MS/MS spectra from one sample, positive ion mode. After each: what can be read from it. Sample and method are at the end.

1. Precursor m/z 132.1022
• 69.0698 0.113 <C5H9+ (CH5NO2 lost)>
• 86.0964 1.000 <C5H12N+ (CH2O2 lost)>
• 87.1000 0.040
Interpretation: Likely Isoleucine, CCC(C)C(N)C(=O)O or a close isomer (C6H13NO2, [M+H]+). Elutes at 1.9 min.
Chance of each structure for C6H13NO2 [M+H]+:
- Isoleucine, CCC(C)C(N)C(=O)O 0.83
- other 0.17

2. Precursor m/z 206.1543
• 77.0385 0.078 <C6H5+ phenyl>
• 79.0543 0.076 <C6H7+ (C7H13NO lost)>
• 103.0549 0.084 <C8H7+ (C5H13NO lost)>
• 105.0702 0.555 <C8H9+ (C5H11NO lost)>
• 106.0735 0.052
• 115.0365 0.028
• 148.1124 1.000 <C10H14N+ (C3H6O lost)>
• 149.1160 0.112
• 206.1548 0.022 <precursor>
Interpretation: [M+H]+ of C13H19NO, probably CC(=O)CC(C)NCCc1ccccc1. Likely class: Benzene and substituted derivatives. Elutes at 7.3 min.
Chance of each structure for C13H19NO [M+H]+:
- CC(=O)CC(C)NCCc1ccccc1 0.81
- 4-[methyl(2-phenylethyl)amino]butan-2-one, CC(=O)CCN(C)CCc1ccccc1 0.13
- other 0.06

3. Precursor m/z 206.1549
• 77.0385 0.097 <C6H5+ phenyl>
• 79.0539 0.083 <C6H7+ (C7H13NO lost)>
• 103.0541 0.085 <C8H7+ (C5H13NO lost)>
• 105.0450 0.028
• 105.0704 0.528 <C8H9+ (C5H11NO lost)>
• 106.0739 0.046
• 112.0291 0.027
• 148.1125 1.000 <C10H14N+ (C3H6O lost)>
• 149.1163 0.111
Interpretation: [M+H]+ of C13H19NO, probably CC(=O)CC(C)NCCc1ccccc1. Likely class: Benzene and substituted derivatives. Elutes at 7.3 min.
Chance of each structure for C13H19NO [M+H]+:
- CC(=O)CC(C)NCCc1ccccc1 0.81
- 4-[methyl(2-phenylethyl)amino]butan-2-one, CC(=O)CCN(C)CCc1ccccc1 0.13
- other 0.06

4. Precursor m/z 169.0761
• 89.0380 0.031 <C7H5+ (C4H4N2 lost)>
• 115.0545 0.359 <C9H7+ (C2H2N2 lost)>
• 116.0578 0.030
• 130.0080 0.014
• 140.0505 0.015 <C10H6N+ (CH3N lost)>
• 141.0573 0.020
• 169.0764 1.000 <precursor>
Interpretation: Tentatively Norharman, c1ccc2c(c1)[nH]c1cnccc12 (C11H8N2, [M+H]+). Elutes at 7.6 min.
Chance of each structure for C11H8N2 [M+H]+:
- Norharman, c1ccc2c(c1)[nH]c1cnccc12 0.59
- 5-Carboline, c1ccc2c(c1)[nH]c1ccncc12 0.05
- other 0.36

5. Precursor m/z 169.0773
• 84.9592 0.020
• 89.0381 0.023 <C7H5+ (C4H4N2 lost)>
• 115.0544 0.225 <C9H7+ (C2H2N2 lost)>
• 116.0570 0.020
• 130.0085 0.024
• 140.0488 0.019 <C10H6N+ (CH3N lost)>
• 141.0579 0.022
• 169.0765 1.000 <precursor>
Interpretation: C11H9N2+; most likely C11H8N2 as [M+H]+. No structure assigned. Elutes at 7.6 min.
Chance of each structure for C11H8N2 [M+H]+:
- Norharman, c1ccc2c(c1)[nH]c1cnccc12 0.06
- Carboline, c1ccc2c(c1)[nH]c1ncccc12 0.05
- other 0.89

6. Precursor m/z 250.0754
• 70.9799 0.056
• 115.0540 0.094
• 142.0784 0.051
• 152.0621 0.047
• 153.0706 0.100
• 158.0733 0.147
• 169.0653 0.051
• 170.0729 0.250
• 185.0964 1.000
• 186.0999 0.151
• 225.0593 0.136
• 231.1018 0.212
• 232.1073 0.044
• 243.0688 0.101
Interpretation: Reads as calcium adduct ion (CaC11H16NO3+). Elutes at 12.3 min.

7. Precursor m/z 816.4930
• 97.1014 0.089 <C7H13+>
• 99.0445 0.091 <C5H7O2+>
• 125.0968 0.055 <C8H13O+>
• 197.1179 0.055 <C11H17O3+>
• 215.1279 1.000 <C11H19O4+>
• 216.1309 0.120
• 259.1548 0.121 <C13H23O5+>
• 303.1812 0.105 <C15H27O6+>
• 347.2059 0.064 <C17H31O7+>
• 816.4962 0.135 <precursor>
Interpretation: Ion formula probably C38H74NO17+. Elutes at 13.1 min.
Chance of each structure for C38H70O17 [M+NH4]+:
- O=C(O)CCCCCCCC(=O)OCCOCCOCCOCCOCCOCCOCCOCCOCCOCCOC(=O)CCCCCCCC(=O)O (in silico) 0.20
- other 0.80

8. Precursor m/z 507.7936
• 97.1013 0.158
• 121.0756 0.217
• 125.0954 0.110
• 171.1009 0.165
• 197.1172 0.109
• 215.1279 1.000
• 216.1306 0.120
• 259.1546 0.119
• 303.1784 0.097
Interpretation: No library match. No formula scored well. Low-mass fragments fit 121.0756 C7H9N2+, 97.1013 C7H13+. Elutes at 13.3 min.

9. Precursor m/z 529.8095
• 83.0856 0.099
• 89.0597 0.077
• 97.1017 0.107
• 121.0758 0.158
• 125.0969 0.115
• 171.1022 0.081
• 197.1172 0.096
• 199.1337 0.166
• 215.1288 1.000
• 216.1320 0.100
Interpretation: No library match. No formula scored well. Low-mass fragments fit 171.1022 C9H15O3+, 125.0969 C8H13O+, 121.0758 C7H9N2+, 97.1017 C7H13+, 89.0597 C4H9O2+, 83.0856 C6H11+. Elutes at 13.3 min.

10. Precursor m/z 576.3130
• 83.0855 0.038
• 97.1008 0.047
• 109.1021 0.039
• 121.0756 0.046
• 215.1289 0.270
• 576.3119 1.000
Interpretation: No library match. No formula scored well. Low-mass fragments fit 121.0756 C7H9N2+, 109.1021 C8H13+, 97.1008 C7H13+, 83.0855 C6H11+. Elutes at 13.4 min.

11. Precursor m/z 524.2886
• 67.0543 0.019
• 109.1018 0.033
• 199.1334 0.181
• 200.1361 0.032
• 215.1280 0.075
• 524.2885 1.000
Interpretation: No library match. No formula scored well. Low-mass fragments fit 109.1018 C8H13+, 67.0543 C5H7+. Elutes at 13.9 min.

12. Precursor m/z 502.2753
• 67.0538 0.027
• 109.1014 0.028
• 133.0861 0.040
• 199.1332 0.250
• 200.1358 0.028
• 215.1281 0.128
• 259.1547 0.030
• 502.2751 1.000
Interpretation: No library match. No formula scored well. Low-mass fragments fit 109.1014 C8H13+, 67.0538 C5H7+. Elutes at 13.9 min.

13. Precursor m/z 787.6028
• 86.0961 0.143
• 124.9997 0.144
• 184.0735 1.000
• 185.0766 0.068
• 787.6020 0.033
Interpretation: Ion formula probably C44H85NO8P+. The selected precursor is its M+1 isotope peak. Elutes at 15.8 min.

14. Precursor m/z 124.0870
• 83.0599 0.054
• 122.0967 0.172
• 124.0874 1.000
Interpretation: Ion formula probably C6H10N3+. This scan alone may not settle the call. Elutes at 16.7 min.

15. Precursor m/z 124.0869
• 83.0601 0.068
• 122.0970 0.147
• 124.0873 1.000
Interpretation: Ion formula probably C6H10N3+. This scan alone may not settle the call. Elutes at 16.9 min.

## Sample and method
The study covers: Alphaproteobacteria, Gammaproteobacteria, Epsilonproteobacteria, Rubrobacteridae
MS platform: maXis
Sample metadata: material: bacterial cells; extract: acetone extract of biomass; method: C18 reversed phase, positive ESI, maXis QToF
Study: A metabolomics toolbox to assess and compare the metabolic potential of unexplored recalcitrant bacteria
